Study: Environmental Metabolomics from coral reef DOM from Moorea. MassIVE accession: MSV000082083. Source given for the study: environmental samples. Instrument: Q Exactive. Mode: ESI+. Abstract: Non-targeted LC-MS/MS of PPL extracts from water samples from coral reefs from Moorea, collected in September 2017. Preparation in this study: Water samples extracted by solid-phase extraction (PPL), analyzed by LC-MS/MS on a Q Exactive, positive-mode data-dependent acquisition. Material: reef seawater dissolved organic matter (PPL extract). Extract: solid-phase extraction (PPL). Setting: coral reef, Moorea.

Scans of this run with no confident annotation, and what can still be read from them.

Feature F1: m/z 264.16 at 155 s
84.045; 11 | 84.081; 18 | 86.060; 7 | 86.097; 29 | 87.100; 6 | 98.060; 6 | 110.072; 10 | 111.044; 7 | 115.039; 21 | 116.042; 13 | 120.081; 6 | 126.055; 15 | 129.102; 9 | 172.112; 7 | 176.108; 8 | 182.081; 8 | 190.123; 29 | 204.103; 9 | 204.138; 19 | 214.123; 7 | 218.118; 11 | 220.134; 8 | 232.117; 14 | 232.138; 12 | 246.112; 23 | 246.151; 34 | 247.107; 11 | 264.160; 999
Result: Small ions: 172.112 C12H14N+, 126.055 C6H8NO2+, 120.081 C8H10N+, 115.039 C5H7O3+, 111.044 C6H7O2+, 98.060 C5H8NO+, 86.097 C5H12N+, 86.060 C4H8NO+, 84.081 C5H10N+, 84.045 C4H6NO+. Commonly read as 120.081 (phenylalanine immonium), 86.097 (leucine or isoleucine immonium), 84.081 (lysine or pipecolate immonium), though other structures fit.

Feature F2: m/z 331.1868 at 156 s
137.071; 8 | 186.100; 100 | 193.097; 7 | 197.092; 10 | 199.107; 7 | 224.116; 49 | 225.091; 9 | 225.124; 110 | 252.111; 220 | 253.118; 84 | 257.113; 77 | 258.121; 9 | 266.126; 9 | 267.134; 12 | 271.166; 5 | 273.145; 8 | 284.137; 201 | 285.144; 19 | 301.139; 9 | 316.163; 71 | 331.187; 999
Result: No confident match or formula.

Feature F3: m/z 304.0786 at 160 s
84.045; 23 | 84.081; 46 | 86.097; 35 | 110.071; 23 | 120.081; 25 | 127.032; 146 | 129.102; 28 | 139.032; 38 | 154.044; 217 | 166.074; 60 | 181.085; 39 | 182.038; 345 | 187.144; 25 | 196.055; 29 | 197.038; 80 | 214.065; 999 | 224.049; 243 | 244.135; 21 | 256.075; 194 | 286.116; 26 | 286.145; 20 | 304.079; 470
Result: No annotation.

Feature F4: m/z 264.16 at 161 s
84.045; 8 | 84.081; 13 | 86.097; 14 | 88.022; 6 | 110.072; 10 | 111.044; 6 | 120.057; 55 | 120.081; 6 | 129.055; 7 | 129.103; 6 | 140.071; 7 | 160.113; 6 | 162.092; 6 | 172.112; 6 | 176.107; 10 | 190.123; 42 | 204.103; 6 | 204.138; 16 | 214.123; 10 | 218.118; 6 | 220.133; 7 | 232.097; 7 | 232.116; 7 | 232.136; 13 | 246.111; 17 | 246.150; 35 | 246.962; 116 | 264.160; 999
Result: Small ions: 172.112 C12H14N+, 140.071 C7H10NO2+, 129.103 C6H13N2O+, 129.055 C6H9O3+, 120.081 C8H10N+, 86.097 C5H12N+, 84.081 C5H10N+, 84.045 C4H6NO+.

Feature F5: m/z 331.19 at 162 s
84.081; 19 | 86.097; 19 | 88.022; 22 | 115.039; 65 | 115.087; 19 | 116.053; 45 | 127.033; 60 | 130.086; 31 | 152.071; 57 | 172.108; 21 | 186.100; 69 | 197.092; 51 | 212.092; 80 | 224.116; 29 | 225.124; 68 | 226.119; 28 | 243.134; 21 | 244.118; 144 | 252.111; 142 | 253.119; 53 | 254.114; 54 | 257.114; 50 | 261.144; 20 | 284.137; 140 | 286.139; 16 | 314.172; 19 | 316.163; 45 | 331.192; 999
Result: Small ions: 172.108 C7H14N3O2+, 152.071 C8H10NO2+, 130.086 C6H12NO2+, 115.087 C5H11N2O+, 115.039 C5H7O3+, 86.097 C5H12N+, 84.081 C5H10N+.

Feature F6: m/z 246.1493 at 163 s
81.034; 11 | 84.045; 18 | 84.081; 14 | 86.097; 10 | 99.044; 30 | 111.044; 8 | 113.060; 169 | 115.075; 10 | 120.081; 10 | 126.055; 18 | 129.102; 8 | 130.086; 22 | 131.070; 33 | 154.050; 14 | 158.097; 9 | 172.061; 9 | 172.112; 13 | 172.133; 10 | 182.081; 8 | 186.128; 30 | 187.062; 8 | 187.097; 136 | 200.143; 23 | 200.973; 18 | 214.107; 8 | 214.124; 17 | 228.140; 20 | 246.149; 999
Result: Small ions: 172.112 C12H14N+, 158.097 C11H12N+, 126.055 C6H8NO2+, 120.081 C8H10N+, 115.075 C6H11O2+, 113.060 C6H9O2+, 99.044 C5H7O2+, 86.097 C5H12N+, 84.081 C5H10N+, 84.045 C4H6NO+, 81.034 C5H5O+.

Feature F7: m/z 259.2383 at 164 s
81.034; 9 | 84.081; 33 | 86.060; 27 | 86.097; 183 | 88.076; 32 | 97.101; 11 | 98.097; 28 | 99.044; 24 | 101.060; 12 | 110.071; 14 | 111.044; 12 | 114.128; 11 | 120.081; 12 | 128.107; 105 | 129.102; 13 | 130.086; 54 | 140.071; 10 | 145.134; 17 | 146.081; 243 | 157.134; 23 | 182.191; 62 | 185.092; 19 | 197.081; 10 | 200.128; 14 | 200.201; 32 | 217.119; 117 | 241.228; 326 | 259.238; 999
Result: Small ions: 157.134 C8H17N2O+, 145.134 C7H17N2O+, 130.086 C6H12NO2+, 128.107 C7H14NO+, 98.097 C6H12N+, 88.076 C4H10NO+, 86.097 C5H12N+, 86.060 C4H8NO+, 84.081 C5H10N+. Commonly read as 86.097 (leucine or isoleucine immonium), though other structures fit.

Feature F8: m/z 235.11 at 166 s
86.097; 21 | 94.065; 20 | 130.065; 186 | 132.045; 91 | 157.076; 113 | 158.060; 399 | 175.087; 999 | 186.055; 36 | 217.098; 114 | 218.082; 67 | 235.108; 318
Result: Small ions: 157.076 C10H9N2+.

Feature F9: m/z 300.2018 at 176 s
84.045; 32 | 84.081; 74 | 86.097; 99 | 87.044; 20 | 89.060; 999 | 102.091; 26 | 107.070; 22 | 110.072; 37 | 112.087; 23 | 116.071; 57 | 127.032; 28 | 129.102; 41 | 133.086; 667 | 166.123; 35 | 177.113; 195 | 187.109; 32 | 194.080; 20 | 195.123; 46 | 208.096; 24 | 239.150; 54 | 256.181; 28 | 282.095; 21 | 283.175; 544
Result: Small ions: 89.060 C4H9O2+, 86.097 C5H12N+, 84.081 C5H10N+. Commonly read as 89.060 (polyethylene glycol unit), though other structures fit.

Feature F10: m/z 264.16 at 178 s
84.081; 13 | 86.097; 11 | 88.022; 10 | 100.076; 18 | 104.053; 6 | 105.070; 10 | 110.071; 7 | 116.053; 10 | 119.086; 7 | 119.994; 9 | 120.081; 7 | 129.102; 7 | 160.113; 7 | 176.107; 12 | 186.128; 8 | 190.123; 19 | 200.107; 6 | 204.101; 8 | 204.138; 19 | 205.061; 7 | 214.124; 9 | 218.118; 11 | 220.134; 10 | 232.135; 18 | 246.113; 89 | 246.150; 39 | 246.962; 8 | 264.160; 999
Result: Small ions: 160.113 C11H14N+, 120.081 C8H10N+, 119.086 C9H11+, 105.070 C8H9+, 100.076 C5H10NO+, 86.097 C5H12N+, 84.081 C5H10N+.

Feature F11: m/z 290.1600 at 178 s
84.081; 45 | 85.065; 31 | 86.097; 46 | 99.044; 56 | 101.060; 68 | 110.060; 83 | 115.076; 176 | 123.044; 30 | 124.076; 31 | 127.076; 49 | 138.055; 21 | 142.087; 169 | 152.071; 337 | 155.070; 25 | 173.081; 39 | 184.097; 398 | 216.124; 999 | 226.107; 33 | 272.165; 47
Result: Small ions: 142.087 C7H12NO2+, 115.076 C6H11O2+, 110.060 C6H8NO+, 101.060 C5H9O2+, 99.044 C5H7O2+.

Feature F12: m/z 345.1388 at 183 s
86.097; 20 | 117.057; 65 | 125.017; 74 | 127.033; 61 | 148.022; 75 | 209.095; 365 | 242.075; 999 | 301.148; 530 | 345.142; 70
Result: Unknown.

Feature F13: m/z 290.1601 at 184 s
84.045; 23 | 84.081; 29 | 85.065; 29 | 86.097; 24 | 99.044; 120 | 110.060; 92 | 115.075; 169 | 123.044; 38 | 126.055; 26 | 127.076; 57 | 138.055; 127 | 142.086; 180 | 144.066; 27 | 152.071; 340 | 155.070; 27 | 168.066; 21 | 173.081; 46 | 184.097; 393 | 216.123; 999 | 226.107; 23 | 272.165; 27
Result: Small ions: 142.086 C7H12NO2+, 127.076 C7H11O2+, 115.075 C6H11O2+, 110.060 C6H8NO+, 99.044 C5H7O2+.

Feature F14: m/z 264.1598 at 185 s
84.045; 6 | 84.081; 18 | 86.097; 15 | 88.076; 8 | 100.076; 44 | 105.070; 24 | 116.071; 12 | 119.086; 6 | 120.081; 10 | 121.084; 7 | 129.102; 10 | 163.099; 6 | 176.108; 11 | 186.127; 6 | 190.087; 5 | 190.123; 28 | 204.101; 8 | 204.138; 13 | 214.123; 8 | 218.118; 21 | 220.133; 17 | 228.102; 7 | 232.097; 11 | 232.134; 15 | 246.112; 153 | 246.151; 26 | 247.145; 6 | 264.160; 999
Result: Small ions: 120.081 C8H10N+, 116.071 C5H10NO2+, 105.070 C8H9+, 100.076 C5H10NO+, 86.097 C5H12N+, 84.081 C5H10N+.

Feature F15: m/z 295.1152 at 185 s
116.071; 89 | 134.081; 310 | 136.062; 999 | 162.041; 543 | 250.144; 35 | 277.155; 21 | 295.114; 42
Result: Small ions: 162.041 C6H4N5O+, 136.062 C5H6N5+, 134.081 C5H12NO3+, 116.071 C5H10NO2+. Commonly read as 136.062 (protonated adenine), though other structures fit.

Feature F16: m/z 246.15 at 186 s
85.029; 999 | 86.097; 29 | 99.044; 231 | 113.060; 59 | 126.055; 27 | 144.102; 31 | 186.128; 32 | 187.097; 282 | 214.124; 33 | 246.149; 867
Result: Small ions: 113.060 C6H9O2+, 99.044 C5H7O2+, 85.029 C4H5O2+.

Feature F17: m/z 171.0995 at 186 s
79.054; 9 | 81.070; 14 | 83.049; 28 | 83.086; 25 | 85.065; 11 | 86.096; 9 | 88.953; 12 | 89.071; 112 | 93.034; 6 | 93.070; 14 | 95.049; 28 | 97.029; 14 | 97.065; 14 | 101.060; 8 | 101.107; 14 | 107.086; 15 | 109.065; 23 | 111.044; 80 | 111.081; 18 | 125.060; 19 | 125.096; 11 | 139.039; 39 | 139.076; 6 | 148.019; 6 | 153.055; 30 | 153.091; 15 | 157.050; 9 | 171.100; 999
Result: Small ions: 125.060 C7H9O2+, 111.044 C6H7O2+, 101.107 C5H13N2+, 101.060 C5H9O2+, 97.065 C6H9O+, 97.029 C5H5O2+, 95.049 C6H7O+.

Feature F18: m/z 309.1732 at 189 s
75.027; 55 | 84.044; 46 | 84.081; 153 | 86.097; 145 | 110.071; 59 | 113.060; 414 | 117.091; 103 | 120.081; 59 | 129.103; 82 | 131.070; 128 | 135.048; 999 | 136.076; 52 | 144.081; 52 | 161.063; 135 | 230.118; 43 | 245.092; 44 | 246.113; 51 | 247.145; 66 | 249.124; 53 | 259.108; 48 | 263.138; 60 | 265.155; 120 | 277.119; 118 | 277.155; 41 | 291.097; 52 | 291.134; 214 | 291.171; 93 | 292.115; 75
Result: Small ions: 144.081 C10H10N+, 136.076 C8H10NO+, 131.070 C6H11O3+, 129.103 C6H13N2O+, 120.081 C8H10N+, 117.091 C6H13O2+, 110.071 C5H8N3+, 86.097 C5H12N+, 84.081 C5H10N+. Commonly read as 84.081 (lysine or pipecolate immonium), though other structures fit.

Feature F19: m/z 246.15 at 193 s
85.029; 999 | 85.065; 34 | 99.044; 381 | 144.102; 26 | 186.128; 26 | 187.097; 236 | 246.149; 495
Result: Small ions: 99.044 C5H7O2+, 85.029 C4H5O2+.
